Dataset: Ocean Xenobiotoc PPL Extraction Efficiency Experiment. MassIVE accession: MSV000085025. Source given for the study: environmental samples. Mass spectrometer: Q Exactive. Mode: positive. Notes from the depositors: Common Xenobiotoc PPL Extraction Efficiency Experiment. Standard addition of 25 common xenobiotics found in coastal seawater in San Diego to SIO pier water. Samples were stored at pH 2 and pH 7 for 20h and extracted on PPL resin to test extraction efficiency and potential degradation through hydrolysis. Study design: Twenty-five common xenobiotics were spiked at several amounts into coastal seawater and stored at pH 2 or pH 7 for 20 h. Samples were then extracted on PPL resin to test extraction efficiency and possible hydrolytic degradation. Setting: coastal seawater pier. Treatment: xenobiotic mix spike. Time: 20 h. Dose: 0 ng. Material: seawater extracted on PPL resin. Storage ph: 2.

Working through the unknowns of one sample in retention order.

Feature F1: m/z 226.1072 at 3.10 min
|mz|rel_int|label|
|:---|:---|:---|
|81.0704|7|C6H9+|
|95.0497|4|C6H7O+|
|109.0650|5|C7H9O+|
|124.0759|7|C7H10NO+|
|137.0597|83|C8H9O2+|
|138.0911|7|C8H12NO+|
|152.0698|4||
|165.0738|9||
|166.0488|6||
|166.0860|13|C9H12NO2+|
|180.0842|10||
|180.1017|14|C10H14NO2+|
|182.0808|5|C9H12NO3+|
|190.0851|4||
|194.0446|39||
|194.0814|7|C10H12NO3+|
|208.0605|5||
|208.0967|96|C11H14NO3+|
|208.1327|8||
|208.1691|6||
|209.0804|12|C11H13O4+|
|226.1069|100|C11H16NO4+ (precursor)|
Identity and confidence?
Ion C11H16NO4+, likely [M+H]+ of C11H15NO4; structure open. Estimated probability 0.88.

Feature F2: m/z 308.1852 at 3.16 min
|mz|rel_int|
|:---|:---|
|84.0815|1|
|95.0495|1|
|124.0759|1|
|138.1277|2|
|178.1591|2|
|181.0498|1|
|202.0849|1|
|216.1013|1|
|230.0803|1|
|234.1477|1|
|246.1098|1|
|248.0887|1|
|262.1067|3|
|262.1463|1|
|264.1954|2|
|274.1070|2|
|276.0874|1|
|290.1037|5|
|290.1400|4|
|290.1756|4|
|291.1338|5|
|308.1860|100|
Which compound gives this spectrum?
Best ion formula, uncertain: C17H26NO4+.

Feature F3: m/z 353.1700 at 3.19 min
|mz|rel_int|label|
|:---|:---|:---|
|124.0758|1|C7H10NO+|
|127.0391|12|C6H7O3+|
|145.0495|5|C6H9O4+|
|157.1011|1|C12H13+|
|173.0957|1|C12H13O+|
|219.1131|21|C12H15N2O2+|
|229.0844|1||
|243.0999|1||
|271.0976|1|C16H15O4+|
|275.1010|1||
|289.1102|3||
|293.1116|2||
|307.1250|3||
|317.1081|2||
|317.1454|1||
|321.1086|2||
|321.1458|2|C16H21N2O5+|
|335.1221|6||
|335.1600|4|C17H23N2O5+|
|336.1093|2||
|336.1480|2||
|353.1715|100|C17H25N2O6+ (precursor)|
Identity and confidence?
Best ion formula, uncertain: C17H25N2O6+. A better scan would help confirm this. Estimated probability 0.73.

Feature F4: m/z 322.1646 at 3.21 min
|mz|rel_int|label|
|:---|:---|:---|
|110.0606|2|C6H8NO+|
|124.0758|2|C7H10NO+|
|138.1278|1|C9H16N+|
|164.1434|1|C11H18N+|
|230.0810|2||
|230.1537|4|C15H20NO+|
|244.0959|2||
|248.1283|1|C14H18NO3+|
|258.1133|2|C15H16NO3+|
|258.1486|2|C16H20NO2+|
|262.1046|2||
|276.1239|4|C15H18NO4+|
|276.1596|4|C16H22NO3+|
|286.1091|2||
|290.1016|2||
|304.0832|2||
|304.1198|7||
|304.1551|4|C17H22NO4+|
|304.1915|3||
|305.1165|2||
|305.1462|2||
|322.1649|100|C17H24NO5+ (precursor)|
Best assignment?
Ion C17H24NO5+, likely [M+H]+ of C17H23NO5; structure open. Estimated probability 0.78.

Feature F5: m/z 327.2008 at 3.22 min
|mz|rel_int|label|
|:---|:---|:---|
|87.0446|4||
|89.0602|100|C4H9O2+|
|133.0860|58||
|161.0961|3||
|175.0748|3||
|177.1122|9|C8H17O4+|
|189.0905|3||
|217.0851|4||
|245.0787|3||
|245.1170|3||
|263.0881|3||
|264.1229|2||
|281.0990|3||
|282.1334|3||
|291.0863|3||
|291.1232|3||
|292.1215|4||
|295.1285|3||
|309.1013|3||
|309.1428|6||
|310.1280|11||
|327.1976|20||
What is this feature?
Tentatively heptaethylene glycol, OCCOCCOCCOCCOCCOCCOCCO or a related isomer (C14H30O8, [M+H]+). Estimated probability 0.70.
Chance of each structure for C14H30O8 [M+H]+: heptaethylene glycol, OCCOCCOCCOCCOCCOCCOCCO: 14%; other: 86%

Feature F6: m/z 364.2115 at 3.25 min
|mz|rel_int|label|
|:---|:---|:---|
|83.0498|1|C5H7O+|
|95.0494|1|C6H7O+|
|99.0448|1|C5H7O2+|
|107.0858|1|C8H11+|
|111.0443|2|C6H7O2+|
|124.0763|1|C7H10NO+|
|124.1124|4|C8H14N+|
|283.1194|2||
|293.1015|1||
|300.1278|1||
|304.1598|1||
|311.1143|2||
|314.1752|3|C19H24NO3+|
|318.1470|2||
|329.1223|2||
|332.1270|1||
|332.1859|21|C19H26NO4+|
|346.1332|5||
|346.1694|2||
|347.1225|2||
|347.1636|2||
|364.2146|100|C20H30NO5+ (precursor)|
What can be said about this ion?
Ion C20H30NO5+, likely [M+H]+ of C20H29NO5; structure open. Estimated probability 0.82.

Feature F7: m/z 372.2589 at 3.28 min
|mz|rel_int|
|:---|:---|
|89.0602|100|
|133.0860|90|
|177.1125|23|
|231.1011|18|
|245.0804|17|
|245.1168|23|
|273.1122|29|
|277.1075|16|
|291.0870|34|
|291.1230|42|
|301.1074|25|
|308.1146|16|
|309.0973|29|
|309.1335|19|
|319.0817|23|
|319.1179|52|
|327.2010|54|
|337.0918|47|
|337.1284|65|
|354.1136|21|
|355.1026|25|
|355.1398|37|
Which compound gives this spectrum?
Composition C16H38NO8+; not identified further. A better scan would help confirm this. Some main peaks are unassigned, so the spectrum may be mixed.

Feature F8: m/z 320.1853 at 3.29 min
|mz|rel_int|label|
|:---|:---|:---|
|87.0446|2|C4H7O2+|
|130.0865|2|C6H12NO2+|
|148.1120|1|C10H14N+|
|167.0701|1|C9H11O3+|
|176.1435|4|C12H18N+|
|179.0698|1|C10H11O3+|
|193.0862|2|C11H13O3+|
|195.0650|2|C10H11O4+|
|220.1328|2||
|221.0805|1|C12H13O4+|
|225.0754|2||
|239.0913|3||
|239.1276|1|C13H19O4+|
|257.1038|2||
|261.9759|2||
|267.0862|2||
|285.0969|3||
|302.1035|2||
|302.1415|3||
|302.1756|2|C18H24NO3+|
|303.1356|2||
|320.1859|100|C18H26NO4+ (precursor)|
Identity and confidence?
Best ion formula, uncertain: C18H26NO4+. A better scan would help confirm this. Estimated probability 0.82.
